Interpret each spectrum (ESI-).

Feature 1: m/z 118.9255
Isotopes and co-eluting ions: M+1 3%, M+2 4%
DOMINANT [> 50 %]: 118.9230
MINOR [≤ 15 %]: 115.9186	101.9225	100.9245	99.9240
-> Reads as inorganic or metal-containing ion. Retention 3.5 min. Collision energy 21.5.

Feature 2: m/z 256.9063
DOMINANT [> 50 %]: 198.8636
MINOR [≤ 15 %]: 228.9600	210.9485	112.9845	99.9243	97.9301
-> Reads as inorganic or metal-containing ion. A better scan would help confirm this. Retention 3.5 min. Collision energy 21.5.

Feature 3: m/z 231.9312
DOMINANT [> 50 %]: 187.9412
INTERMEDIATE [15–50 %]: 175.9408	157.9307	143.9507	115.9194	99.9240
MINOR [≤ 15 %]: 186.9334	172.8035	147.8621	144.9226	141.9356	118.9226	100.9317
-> Reads as inorganic or metal-containing ion. The spectrum may be mixed. Retention 3.5 min. Collision energy 21.5.

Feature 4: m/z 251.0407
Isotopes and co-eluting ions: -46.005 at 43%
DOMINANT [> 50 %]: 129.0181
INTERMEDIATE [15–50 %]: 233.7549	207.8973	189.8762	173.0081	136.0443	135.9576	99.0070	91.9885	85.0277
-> Tentative composition C8H11O9-. Retention 3.5 min. Collision energy 21.5.

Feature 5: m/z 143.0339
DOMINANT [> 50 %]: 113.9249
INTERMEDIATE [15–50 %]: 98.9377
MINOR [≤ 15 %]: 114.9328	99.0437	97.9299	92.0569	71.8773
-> Reads as inorganic or metal-containing ion. The spectrum may be mixed. Retention 3.5 min. Collision energy 21.5.

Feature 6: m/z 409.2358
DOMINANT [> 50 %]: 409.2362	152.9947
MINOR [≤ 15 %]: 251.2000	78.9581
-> Tentative composition C19H38O7P-. Retention 3.5 min. Collision energy 21.5.

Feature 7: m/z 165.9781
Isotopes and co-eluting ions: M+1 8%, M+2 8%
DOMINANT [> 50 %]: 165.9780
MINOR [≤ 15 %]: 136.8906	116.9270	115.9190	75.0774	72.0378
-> Reads as inorganic or metal-containing ion. Retention 3.5 min. Collision energy 21.5.

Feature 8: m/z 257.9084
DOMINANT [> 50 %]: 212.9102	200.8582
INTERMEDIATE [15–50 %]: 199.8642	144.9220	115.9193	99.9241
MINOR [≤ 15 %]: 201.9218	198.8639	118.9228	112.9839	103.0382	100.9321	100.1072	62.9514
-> Reads as inorganic or metal-containing ion. Retention 3.5 min. Collision energy 21.5.

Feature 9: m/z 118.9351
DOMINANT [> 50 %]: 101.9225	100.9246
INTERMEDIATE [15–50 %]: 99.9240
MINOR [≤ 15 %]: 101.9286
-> Reads as inorganic or metal-containing ion. A better scan would help confirm this. The spectrum may be mixed. Retention 3.5 min. Collision energy 21.5.

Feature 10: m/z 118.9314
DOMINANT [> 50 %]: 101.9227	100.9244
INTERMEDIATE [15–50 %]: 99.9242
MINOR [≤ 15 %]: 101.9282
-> Reads as inorganic or metal-containing ion. The spectrum may be mixed. Retention 3.5 min. Collision energy 21.5.

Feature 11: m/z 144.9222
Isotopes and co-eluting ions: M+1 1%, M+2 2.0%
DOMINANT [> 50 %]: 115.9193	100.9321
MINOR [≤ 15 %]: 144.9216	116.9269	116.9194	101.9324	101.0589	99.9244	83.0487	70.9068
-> Reads as inorganic or metal-containing ion. Retention 3.5 min. Collision energy 21.5.

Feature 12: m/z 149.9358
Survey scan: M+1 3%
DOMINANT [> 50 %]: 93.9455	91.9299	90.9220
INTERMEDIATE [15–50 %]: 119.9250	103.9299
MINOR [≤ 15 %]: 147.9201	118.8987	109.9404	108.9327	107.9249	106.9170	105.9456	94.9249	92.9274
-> Reads as inorganic or metal-containing ion. Retention 3.5 min. Collision energy 21.5.

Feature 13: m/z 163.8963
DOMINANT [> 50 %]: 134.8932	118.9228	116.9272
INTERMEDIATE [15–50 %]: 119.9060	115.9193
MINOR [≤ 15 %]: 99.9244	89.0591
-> Reads as inorganic or metal-containing ion. Retention 3.5 min. Collision energy 21.5.

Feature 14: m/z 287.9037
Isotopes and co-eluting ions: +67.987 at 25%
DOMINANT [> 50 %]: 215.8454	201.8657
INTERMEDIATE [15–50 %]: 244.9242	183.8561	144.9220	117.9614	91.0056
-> Reads as inorganic or metal-containing ion. Retention 3.5 min. Collision energy 21.5.

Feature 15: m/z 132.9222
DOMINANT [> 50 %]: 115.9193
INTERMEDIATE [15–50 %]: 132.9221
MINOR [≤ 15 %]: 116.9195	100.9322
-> Reads as inorganic or metal-containing ion. A better scan would help confirm this. Retention 3.6 min. Collision energy 21.5.

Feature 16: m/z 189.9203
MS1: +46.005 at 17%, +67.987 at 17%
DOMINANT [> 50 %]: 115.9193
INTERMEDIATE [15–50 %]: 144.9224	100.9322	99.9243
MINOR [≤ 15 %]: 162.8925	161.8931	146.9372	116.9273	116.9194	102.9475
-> Reads as inorganic or metal-containing ion. Retention 3.6 min. Collision energy 21.5.

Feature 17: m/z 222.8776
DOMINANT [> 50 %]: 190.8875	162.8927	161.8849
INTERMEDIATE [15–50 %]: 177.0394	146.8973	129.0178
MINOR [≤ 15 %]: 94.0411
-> Reads as inorganic or metal-containing ion. Retention 3.6 min. Collision energy 21.5.

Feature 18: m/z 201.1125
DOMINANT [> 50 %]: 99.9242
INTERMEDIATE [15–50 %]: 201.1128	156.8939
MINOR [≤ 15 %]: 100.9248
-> Reads as inorganic or metal-containing ion. The spectrum may be mixed. Retention 3.6 min. Collision energy 21.5.

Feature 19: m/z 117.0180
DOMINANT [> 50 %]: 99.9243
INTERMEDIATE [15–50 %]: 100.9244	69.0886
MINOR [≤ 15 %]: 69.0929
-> Reads as inorganic or metal-containing ion. The spectrum may be mixed. Retention 3.6 min. Collision energy 21.5.

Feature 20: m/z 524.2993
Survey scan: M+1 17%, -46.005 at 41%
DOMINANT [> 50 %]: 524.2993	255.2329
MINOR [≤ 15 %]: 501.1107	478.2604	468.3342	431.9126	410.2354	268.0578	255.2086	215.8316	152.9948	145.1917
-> Tentative composition C24H47NO9P-. This ion alone may not settle the call. Retention 3.6 min. Collision energy 21.5.
Fragment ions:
152.9948 C3H6O5P-
255.2329 C16H31O2-
524.2993 precursor

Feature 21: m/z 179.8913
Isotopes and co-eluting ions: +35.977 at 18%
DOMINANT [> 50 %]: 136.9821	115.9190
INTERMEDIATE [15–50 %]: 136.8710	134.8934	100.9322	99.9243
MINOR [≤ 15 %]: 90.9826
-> Reads as inorganic or metal-containing ion. Retention 3.6 min. Collision energy 21.5.

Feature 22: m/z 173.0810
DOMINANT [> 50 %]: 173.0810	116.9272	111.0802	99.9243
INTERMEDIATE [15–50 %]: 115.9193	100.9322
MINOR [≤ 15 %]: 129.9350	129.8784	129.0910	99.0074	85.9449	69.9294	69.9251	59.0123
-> Reads as inorganic or metal-containing ion. Retention 3.6 min. Collision energy 21.5.

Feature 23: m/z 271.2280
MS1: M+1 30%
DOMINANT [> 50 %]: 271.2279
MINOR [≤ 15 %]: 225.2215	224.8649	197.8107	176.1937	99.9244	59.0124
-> Tentative composition C16H31O3-. Retention 3.6 min. Collision energy 21.5.

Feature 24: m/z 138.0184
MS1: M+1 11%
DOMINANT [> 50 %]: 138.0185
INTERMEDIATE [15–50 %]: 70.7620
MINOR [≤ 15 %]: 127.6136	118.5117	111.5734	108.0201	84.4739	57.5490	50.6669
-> Reads as inorganic or metal-containing ion. A better scan would help confirm this. Retention 3.6 min. Collision energy 21.5.

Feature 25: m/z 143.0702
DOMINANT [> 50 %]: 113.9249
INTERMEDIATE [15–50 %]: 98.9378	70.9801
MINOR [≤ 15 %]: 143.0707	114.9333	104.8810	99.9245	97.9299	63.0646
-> Reads as inorganic or metal-containing ion. The spectrum may be mixed. Retention 3.6 min. Collision energy 21.5.

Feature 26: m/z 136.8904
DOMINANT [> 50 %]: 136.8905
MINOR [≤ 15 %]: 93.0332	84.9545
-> Reads as inorganic or metal-containing ion. A better scan would help confirm this. Retention 3.7 min. Collision energy 21.5.

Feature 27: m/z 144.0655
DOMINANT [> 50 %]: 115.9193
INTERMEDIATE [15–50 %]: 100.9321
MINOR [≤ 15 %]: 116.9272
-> Reads as inorganic or metal-containing ion. Retention 3.7 min. Collision energy 21.5.

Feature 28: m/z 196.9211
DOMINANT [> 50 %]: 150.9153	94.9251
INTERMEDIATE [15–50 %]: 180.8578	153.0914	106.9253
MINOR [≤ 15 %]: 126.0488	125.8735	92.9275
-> Reads as inorganic or metal-containing ion. A better scan would help confirm this. Retention 3.7 min. Collision energy 21.5.

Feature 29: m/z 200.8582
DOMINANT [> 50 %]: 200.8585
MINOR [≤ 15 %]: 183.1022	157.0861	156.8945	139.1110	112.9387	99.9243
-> Reads as inorganic or metal-containing ion. Retention 3.7 min. Collision energy 21.5.

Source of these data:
Organism or sample type: Solanum lycopersicum
MS platform: Thermo Q Exactive Plus Orbitrap
Sample: extract: isopropanol/chloroform/methanol lipid extraction; method: C30 reversed phase, negative mode; material: roots; strain: Moneymaker; treatment: hypoxia (48 h waterlogging); chromatography: Reversed phase; Thermo Accucore C30 (150 x 2.1mm,2.6um)
Title: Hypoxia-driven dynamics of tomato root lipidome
